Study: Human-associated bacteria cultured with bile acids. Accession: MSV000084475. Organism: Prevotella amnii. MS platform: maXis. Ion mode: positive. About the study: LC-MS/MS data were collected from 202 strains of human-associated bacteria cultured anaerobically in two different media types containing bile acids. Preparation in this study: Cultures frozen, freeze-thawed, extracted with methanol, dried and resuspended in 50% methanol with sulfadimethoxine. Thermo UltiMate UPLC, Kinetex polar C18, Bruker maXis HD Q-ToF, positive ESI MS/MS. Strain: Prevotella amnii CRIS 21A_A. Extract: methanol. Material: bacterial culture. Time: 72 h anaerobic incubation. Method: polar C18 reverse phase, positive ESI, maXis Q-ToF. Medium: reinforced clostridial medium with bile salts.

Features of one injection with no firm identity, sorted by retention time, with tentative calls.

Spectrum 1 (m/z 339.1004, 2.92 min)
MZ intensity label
100.0209 244 C4H6NS+
104.9994 49
111.0760 43
112.1107 39
120.0809 196 C8H10N+
146.0265 999 C5H8NO2S+
155.0599 39
162.0409 55
170.0483 52 C4H12NO4S+
172.0748 42 C11H10NO+
182.9978 44
190.1068 40
191.9689 43
206.0667 68
211.1184 41
247.0950 42 C14H15O4+
248.0471 42
251.1050 82
260.9672 44
273.0988 42
273.1359 46
324.1170 40
Best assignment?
C15H19N2O5S+; most likely C15H18N2O5S as [M+H]+. No structure assigned. A better scan would help confirm this.

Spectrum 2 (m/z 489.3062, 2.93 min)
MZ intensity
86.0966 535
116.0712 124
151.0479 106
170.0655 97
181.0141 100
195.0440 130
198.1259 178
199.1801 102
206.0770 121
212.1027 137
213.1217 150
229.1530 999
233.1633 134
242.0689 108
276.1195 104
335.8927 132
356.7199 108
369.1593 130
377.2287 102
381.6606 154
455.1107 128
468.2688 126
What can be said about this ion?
Composition C26H41N4O5+; not identified further. A better scan would help confirm this.

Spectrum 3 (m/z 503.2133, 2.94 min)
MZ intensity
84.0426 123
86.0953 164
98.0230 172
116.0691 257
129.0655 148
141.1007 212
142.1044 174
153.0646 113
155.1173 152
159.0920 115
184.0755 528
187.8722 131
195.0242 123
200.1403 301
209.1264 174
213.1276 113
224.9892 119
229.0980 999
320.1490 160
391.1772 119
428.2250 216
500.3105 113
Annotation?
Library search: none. Formula: undetermined. Small ions: 129.0655 C5H9N2O2+, 98.0230 C4H4NO2+.

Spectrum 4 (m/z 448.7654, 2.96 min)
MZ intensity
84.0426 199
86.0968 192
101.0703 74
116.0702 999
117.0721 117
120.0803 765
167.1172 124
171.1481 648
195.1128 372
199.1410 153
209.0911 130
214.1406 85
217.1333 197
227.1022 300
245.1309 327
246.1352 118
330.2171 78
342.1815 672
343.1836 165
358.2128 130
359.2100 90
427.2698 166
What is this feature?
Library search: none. Formula: undetermined. Small ions: 120.0803 C8H10N+, 116.0702 C5H10NO2+, 101.0703 C4H9N2O+, 86.0968 C5H12N+. Possible markers: 120.0803 (phenylalanine immonium), 86.0968 (leucine or isoleucine immonium).

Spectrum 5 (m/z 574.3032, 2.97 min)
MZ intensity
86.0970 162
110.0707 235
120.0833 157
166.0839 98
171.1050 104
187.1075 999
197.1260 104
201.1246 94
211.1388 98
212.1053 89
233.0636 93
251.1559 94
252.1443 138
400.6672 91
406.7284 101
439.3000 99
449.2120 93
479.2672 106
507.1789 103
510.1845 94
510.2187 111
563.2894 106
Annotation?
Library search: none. Formula: undetermined. Small ions: 110.0707 C5H8N3+, 86.0970 C5H12N+. Possible markers: 110.0707 (histidine immonium), 86.0970 (leucine or isoleucine immonium).

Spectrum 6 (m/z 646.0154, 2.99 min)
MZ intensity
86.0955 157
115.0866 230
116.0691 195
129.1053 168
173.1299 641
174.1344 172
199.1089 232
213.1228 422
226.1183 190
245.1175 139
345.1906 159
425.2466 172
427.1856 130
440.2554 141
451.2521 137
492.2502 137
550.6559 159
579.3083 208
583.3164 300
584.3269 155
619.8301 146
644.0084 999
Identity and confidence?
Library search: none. Formula: undetermined. Small ions: 115.0866 C5H11N2O+, 86.0955 C5H12N+. Possible markers: 86.0955 (leucine or isoleucine immonium).

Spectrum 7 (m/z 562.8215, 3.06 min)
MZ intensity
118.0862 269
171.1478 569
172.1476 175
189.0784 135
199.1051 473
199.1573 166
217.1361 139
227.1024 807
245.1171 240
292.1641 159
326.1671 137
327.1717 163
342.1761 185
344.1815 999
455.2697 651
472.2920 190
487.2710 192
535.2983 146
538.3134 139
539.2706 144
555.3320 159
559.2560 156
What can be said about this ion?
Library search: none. Formula: undetermined. Small ions: 118.0862 C5H12NO2+.

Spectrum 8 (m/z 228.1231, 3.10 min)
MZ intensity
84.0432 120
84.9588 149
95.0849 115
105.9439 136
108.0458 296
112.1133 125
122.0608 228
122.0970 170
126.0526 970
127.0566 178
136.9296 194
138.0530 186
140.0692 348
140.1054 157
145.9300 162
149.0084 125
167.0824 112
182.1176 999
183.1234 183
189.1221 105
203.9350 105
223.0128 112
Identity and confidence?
Composition C11H18NO4+; not identified further. A better scan would help confirm this. Much of the strong signal is not assigned to this ion.
